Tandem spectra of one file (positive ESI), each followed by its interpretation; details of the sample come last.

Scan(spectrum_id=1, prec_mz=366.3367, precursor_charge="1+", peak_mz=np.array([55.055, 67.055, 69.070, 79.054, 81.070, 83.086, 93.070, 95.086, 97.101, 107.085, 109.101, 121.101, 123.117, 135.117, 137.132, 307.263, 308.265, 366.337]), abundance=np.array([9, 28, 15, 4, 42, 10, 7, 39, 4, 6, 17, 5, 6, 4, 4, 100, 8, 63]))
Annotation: Losses from the precursor: C3H9N to 307.263. Peaks explained: 307.263 C20H35O2+, 109.101 C8H13+, 95.086 C7H11+, 81.070 C6H9+, 69.070 C5H9+, 67.055 C5H7+. Tentatively the lipid FA 18:2 ester of choline (C23H44NO2, [M]+). tR 408 s.

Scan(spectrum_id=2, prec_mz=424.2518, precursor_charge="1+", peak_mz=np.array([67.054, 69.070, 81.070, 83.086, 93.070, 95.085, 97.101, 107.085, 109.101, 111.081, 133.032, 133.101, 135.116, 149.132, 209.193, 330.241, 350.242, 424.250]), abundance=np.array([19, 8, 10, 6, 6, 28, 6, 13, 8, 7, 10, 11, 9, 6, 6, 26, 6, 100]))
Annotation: Fragments with one fitting formula: 135.116 C10H15+, 133.101 C10H13+, 109.101 C8H13+, 107.085 C8H11+, 95.085 C7H11+, 81.070 C6H9+, 69.070 C5H9+, 67.054 C5H7+. Ranked ion formulas (unconfirmed): C19H38NO9+ (score 0.24, explains 83%). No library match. tR 409 s.

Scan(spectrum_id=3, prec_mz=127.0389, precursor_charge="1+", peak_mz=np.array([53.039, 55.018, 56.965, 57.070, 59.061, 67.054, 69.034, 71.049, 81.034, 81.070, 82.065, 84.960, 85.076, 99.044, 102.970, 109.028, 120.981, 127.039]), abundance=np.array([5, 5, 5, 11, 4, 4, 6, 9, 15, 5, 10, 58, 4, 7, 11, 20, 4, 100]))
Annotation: Losses from the precursor: H2O to 109.028, CO to 99.044, CH2O2 to 81.034. Ion formula probably C6H7O3+. tR 409 s.

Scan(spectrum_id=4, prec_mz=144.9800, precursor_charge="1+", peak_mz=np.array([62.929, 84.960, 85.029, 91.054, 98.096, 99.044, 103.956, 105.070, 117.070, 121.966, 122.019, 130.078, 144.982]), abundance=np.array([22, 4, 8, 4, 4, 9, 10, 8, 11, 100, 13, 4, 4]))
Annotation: Reads as inorganic or metal-containing ion. tR 410 s.

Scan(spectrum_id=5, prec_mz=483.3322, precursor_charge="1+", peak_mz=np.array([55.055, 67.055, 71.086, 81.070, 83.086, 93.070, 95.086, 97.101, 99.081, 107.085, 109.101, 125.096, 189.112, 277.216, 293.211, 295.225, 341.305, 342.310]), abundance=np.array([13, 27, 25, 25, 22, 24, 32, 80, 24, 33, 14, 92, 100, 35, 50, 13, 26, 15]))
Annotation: Fragments with one fitting formula: 125.096 C8H13O+, 107.085 C8H11+, 99.081 C6H11O+, 97.101 C7H13+, 95.086 C7H11+, 81.070 C6H9+, 71.086 C5H11+, 67.055 C5H7+. Ranked ion formulas (unconfirmed): C27H47O7+ (score 0.56, explains 93%). The first would be C27H46O7 as [M+H]+. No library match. tR 410 s.

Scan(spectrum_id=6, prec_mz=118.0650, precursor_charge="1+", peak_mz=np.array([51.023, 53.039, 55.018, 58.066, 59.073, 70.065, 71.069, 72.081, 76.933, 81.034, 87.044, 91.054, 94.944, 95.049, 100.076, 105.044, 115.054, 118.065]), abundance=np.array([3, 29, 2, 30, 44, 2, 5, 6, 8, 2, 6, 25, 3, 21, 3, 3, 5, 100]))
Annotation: Losses from the precursor: HCN to 91.054. Composition C8H8N+; not identified further. tR 412 s.

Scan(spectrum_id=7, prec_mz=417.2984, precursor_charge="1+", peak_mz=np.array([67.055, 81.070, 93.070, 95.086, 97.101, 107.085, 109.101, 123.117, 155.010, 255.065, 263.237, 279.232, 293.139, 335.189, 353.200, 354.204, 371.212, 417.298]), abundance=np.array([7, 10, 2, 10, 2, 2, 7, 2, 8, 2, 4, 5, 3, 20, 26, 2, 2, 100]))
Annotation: Ion formula probably C26H41O4+. This scan alone may not settle the call. tR 413 s.

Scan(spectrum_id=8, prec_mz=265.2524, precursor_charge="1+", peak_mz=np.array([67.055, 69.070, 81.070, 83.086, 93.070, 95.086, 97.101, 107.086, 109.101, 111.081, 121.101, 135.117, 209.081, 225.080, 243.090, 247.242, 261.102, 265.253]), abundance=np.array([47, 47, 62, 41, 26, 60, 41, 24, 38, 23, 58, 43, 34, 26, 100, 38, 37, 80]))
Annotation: Losses from the precursor: H2O to 247.242. Main product ions: 95.086 C7H11+, 81.070 C6H9+. Composition C18H33O+; not identified further. Likely class: Fatty Acyls. tR 413 s.

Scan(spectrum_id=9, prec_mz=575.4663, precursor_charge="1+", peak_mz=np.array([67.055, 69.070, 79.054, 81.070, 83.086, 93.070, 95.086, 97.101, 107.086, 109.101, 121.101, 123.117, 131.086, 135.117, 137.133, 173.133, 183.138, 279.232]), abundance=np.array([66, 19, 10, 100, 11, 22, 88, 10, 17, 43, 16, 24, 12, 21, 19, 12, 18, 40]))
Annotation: Ion formula probably C36H63O5+. Likely class: Glycerolipids. tR 413 s.

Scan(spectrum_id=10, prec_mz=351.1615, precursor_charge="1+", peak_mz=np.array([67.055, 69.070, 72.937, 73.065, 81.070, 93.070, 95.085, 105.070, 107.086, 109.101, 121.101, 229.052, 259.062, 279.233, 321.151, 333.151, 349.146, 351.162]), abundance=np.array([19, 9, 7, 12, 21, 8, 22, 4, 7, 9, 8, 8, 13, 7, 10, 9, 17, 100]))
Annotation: Losses from the precursor: H2O to 333.151, CH2O to 321.151. Ion formula probably C19H27O4S+. This scan alone may not settle the call. tR 414 s.
Structure candidates for C19H26O4S [M+H]+, most likely first: Propargite, C#CCOS(=O)OC1CCCCC1Oc1ccc(C(C)(C)C)cc1, p=0.32; not listed, p=0.68

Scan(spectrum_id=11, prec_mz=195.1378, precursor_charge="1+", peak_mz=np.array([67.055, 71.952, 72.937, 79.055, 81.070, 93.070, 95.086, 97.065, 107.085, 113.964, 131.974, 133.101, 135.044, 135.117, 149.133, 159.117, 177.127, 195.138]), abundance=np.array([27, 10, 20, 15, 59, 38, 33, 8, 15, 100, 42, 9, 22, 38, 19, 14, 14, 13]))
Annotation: Losses from the precursor: H2O to 177.127, 2 H2O to 159.117, CH2O2 to 149.133, C2H4O2 to 135.117. Fragments: 135.117 C10H15+, 81.070 C6H9+. Likely formula C12H18O2 ([M+H]+, ion C12H19O2+). tR 414 s.

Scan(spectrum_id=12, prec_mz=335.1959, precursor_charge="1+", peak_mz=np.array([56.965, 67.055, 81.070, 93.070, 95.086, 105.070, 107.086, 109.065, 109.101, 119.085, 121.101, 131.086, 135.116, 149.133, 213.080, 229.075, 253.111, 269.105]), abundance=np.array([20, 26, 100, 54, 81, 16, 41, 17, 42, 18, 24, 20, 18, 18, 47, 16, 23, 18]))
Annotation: Fragments with one fitting formula: 131.086 C10H11+, 121.101 C9H13+, 109.101 C8H13+, 107.086 C8H11+, 95.086 C7H11+, 93.070 C7H9+, 81.070 C6H9+, 67.055 C5H7+. Ranked ion formulas (unconfirmed): C18H27N2O4+ (score 0.28, explains 70%). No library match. tR 415 s.

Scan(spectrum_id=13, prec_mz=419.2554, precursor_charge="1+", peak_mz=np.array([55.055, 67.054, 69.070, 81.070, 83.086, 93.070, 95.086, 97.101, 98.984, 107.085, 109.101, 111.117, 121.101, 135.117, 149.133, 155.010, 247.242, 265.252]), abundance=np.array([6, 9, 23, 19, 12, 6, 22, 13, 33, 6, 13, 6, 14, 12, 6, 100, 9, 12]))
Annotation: [M+H]+ of C21H39O6P; a weak lead is CPA(18:1(9Z)/0:0), CCCCCCCCC=CCCCCCCCC(=O)OCC1COP(=O)(O)O1 or something close to it. tR 416 s.

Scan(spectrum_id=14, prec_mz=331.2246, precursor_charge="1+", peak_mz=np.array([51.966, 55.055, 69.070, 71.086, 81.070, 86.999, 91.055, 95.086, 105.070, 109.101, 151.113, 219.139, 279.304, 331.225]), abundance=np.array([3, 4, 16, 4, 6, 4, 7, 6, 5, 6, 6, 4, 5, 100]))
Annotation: Ion formula probably C19H32NaO3+. Another ion of the same compound would help confirm this. tR 416 s.

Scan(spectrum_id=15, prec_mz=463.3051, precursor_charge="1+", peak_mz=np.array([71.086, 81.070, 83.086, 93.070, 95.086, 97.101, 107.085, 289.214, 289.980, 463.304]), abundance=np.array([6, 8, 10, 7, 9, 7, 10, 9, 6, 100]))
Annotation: Assigned ions: 107.085 C8H11+, 95.086 C7H11+, 83.086 C6H11+, 81.070 C6H9+. Ion formula probably C27H43O6+. tR 417 s.

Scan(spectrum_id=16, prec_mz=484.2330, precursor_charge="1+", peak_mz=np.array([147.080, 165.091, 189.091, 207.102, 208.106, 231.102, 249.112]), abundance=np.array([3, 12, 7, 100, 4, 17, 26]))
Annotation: Ranked ion formulas (unconfirmed): C27H34NO7+ (score 0.87, explains 91%). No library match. tR 417 s.

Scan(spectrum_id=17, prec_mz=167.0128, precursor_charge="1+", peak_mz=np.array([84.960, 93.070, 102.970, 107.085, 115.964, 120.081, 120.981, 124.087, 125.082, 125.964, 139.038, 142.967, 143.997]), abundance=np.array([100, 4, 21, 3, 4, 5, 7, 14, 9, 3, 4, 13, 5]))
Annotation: Reads as calcium adduct ion (CaC5H7N2O2+). tR 418 s.

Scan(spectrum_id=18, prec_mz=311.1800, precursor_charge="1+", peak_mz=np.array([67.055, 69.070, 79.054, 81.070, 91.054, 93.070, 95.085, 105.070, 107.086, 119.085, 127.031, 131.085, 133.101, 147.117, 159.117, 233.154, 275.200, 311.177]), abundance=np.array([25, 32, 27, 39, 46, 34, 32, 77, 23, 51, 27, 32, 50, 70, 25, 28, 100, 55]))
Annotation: Fragments with one fitting formula: 147.117 C11H15+, 133.101 C10H13+, 119.085 C9H11+, 105.070 C8H9+, 95.085 C7H11+, 93.070 C7H9+, 91.054 C7H7+, 81.070 C6H9+. Possible markers: 91.054 (benzyl or tropylium). No confident formula. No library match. tR 418 s.

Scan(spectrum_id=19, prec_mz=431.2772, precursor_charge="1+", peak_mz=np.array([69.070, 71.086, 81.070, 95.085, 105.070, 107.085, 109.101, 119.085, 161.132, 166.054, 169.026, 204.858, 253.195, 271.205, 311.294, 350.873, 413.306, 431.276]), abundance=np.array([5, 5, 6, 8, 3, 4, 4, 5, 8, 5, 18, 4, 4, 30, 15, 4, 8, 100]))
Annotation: Ion formula probably C24H40NaO5+. This scan alone may not settle the call. tR 419 s.

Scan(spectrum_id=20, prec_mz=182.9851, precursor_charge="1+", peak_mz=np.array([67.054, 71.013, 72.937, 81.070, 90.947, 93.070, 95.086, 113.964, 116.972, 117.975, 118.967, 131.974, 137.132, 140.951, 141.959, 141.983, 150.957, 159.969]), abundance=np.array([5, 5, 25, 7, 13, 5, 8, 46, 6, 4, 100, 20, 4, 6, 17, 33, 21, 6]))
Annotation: Reads as inorganic or metal-containing ion. tR 420 s.

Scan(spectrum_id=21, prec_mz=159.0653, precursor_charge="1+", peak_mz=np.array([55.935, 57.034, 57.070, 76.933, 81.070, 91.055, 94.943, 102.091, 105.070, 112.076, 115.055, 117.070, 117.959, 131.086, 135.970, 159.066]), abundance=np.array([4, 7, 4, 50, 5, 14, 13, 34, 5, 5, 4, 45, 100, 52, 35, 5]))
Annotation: Reads as inorganic or metal-containing ion. This scan alone may not settle the call. tR 420 s.

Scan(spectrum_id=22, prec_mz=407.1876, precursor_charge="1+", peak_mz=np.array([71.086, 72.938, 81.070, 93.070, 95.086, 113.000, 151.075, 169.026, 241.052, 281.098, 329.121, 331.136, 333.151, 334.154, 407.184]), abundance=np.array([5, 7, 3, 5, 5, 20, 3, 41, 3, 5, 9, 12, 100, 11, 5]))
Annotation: Fragments with one fitting formula: 95.086 C7H11+, 71.086 C5H11+. No confident formula. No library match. tR 421 s.

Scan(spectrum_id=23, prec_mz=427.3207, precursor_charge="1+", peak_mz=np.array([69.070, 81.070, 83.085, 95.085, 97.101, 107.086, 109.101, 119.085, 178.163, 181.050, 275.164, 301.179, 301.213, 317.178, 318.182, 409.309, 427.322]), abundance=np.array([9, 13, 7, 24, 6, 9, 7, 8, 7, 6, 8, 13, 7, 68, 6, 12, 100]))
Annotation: Ion formula probably C28H43O3+. Likely class: Prenol lipids. This scan alone may not settle the call. tR 422 s.
Structure candidates for C28H42O3 [M+H]+, most likely first: 13'-Hydroxy-gamma-tocotrienol, CC(=CCCC(C)=CCCC(C)=CCCC1(C)CCc2cc(O)c(C)c(C)c2O1)CO, p=0.11; not listed, p=0.89

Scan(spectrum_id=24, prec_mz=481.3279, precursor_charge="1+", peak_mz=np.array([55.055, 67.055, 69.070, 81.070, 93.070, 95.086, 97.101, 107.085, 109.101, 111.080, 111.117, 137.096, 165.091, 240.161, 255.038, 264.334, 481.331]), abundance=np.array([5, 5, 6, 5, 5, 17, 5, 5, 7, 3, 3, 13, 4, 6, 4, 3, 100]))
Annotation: Ion formula probably C29H46NaO4+. Another ion of the same compound would help confirm this. tR 422 s.

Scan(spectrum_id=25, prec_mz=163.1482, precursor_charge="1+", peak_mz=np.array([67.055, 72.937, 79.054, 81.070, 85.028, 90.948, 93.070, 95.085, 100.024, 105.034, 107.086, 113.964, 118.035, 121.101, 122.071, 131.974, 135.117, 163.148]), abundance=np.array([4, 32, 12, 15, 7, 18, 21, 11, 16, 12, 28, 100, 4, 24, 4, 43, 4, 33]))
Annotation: Losses from the precursor: C3H6 to 121.101, C4H8 to 107.086, C5H8 to 95.085. Composition C12H19+; not identified further. This scan alone may not settle the call. tR 423 s.

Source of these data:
Source given for the study: C57BL/6N
Acquired on: Q Exactive
Preparation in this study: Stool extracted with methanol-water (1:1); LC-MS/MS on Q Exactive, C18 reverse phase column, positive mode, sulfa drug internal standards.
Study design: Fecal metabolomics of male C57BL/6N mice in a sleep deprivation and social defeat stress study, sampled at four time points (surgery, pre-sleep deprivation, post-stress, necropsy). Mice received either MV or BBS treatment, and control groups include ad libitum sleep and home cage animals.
Material: control food
Method: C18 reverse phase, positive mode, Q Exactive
Latitude and longitude as deposited: 42.06 N, 87.67 W
Extract: methanol-water (1:1)
Time: post stress
Data set: ONR Primary - Stool
